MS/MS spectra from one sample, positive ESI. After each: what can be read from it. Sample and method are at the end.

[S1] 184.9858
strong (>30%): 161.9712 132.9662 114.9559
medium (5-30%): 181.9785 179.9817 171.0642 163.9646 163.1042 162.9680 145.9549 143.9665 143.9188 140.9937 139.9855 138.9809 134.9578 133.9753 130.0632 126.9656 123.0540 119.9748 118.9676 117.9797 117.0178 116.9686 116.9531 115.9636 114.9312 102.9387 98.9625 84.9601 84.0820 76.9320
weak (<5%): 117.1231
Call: Reads as inorganic or metal-containing ion. Retention time: 7.7 min.

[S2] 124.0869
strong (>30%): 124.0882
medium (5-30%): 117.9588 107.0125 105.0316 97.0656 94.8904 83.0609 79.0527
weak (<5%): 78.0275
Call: Ion formula C6H10N3+; adduct and structure open. This scan alone may not settle the call. Retention time: 7.5 min.

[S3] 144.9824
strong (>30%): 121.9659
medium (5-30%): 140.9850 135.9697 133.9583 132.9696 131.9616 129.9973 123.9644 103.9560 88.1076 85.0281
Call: Reads as inorganic or metal-containing ion. Retention time: 7.5 min.

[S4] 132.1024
strong (>30%): 86.0963 [C5H12N+]
medium (5-30%): 132.1011 [precursor] 116.9716 115.9632 113.0604 97.0083 88.0024
weak (<5%): 118.9574 117.9665 89.0031
Call: [M+H]+ of C6H13NO2; a weak lead is Leucine, CC(C)CC(N)C(=O)O or something close to it. Likely class: Carboxylic acids and derivatives. Retention time: 7.5 min.
Possible structures for C6H13NO2 [M+H]+ (probability): Leucine, CC(C)CC(N)C(=O)O 51% | Isoleucine, CCC(C)C(N)C(=O)O 7% | not listed 42%

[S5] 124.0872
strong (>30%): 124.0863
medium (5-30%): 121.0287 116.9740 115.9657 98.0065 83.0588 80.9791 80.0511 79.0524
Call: Ion formula C6H10N3+; adduct and structure open. This scan alone may not settle the call. Retention time: 7.5 min.

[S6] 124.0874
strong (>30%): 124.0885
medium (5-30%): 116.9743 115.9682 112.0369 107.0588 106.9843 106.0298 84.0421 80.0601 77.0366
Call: C6H10N3+; most likely C6H9N3 as [M+H]+. No structure assigned. Retention time: 7.5 min.

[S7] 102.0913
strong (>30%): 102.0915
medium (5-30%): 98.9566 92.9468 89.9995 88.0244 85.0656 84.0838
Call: Best ion formula, uncertain: C5H12NO+. Retention time: 7.5 min.

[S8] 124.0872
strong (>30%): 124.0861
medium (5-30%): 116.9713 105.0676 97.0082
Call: Ion formula C6H10N3+; adduct and structure open. This scan alone may not settle the call. Retention time: 7.6 min.

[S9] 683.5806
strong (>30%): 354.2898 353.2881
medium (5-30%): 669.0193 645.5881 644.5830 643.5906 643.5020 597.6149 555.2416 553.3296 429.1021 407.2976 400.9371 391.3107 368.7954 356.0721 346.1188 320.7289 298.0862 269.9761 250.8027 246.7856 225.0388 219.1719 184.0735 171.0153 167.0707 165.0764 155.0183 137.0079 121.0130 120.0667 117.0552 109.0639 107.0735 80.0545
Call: Small ions: 120.0667 C4H10NO3+, 117.0552 C5H9O3+. Retention time: 7.5 min.

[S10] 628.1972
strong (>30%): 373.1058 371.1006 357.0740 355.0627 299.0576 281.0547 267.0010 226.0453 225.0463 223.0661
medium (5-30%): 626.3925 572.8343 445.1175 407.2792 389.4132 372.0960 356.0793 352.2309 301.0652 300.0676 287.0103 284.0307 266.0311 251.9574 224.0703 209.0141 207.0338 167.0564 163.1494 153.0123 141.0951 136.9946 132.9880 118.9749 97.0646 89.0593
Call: Small ions: 163.1494 C12H19+, 89.0593 C4H9O2+. Retention time: 7.5 min.

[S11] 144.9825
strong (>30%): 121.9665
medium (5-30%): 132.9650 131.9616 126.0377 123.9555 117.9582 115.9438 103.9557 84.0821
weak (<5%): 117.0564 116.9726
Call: Reads as inorganic or metal-containing ion. Retention time: 7.5 min.

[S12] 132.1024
strong (>30%): 86.0961 [C5H12N+]
medium (5-30%): 132.1031 [precursor] 120.0211 115.9642 114.9564 109.0186 107.0136 106.0138 98.0067 97.0090 88.0034 87.0997
weak (<5%): 116.9701 87.9885
Call: C6H14NO2+; most likely C6H13NO2 as [M+H]+. No structure assigned. Likely class: Carboxylic acids and derivatives. This scan alone may not settle the call. Retention time: 7.6 min.
Possible structures for C6H13NO2 [M+H]+ (probability): Leucine, CC(C)CC(N)C(=O)O 12% | Isoleucine, CCC(C)C(N)C(=O)O 3% | not listed 85%

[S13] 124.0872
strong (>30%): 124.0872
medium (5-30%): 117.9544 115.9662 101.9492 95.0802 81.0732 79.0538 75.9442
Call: Best ion formula, uncertain: C6H10N3+. Retention time: 7.7 min.

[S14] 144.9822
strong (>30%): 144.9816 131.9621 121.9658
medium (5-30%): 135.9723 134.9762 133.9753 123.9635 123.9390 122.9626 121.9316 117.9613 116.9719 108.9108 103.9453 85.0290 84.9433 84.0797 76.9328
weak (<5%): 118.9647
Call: Reads as inorganic or metal-containing ion. This scan alone may not settle the call. Retention time: 7.5 min.

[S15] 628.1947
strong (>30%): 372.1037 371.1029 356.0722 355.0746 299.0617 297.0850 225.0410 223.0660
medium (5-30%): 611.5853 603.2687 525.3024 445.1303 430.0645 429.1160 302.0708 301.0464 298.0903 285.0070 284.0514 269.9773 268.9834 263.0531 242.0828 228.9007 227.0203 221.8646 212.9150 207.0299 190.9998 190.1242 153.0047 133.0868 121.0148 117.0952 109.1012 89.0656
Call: Small ions: 133.0868 C6H13O3+, 109.1012 C8H13+. Retention time: 7.5 min.

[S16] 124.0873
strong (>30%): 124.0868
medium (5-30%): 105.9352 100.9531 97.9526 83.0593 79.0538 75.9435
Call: Ion formula C6H10N3+; adduct and structure open. Retention time: 7.5 min.

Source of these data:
Instrument: maXis
Study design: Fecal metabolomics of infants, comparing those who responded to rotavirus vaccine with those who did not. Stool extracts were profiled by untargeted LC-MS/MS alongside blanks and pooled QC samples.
Run type: blank
Data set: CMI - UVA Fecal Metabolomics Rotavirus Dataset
Tags: CMI, GNPS, Fecal, Metabolomics
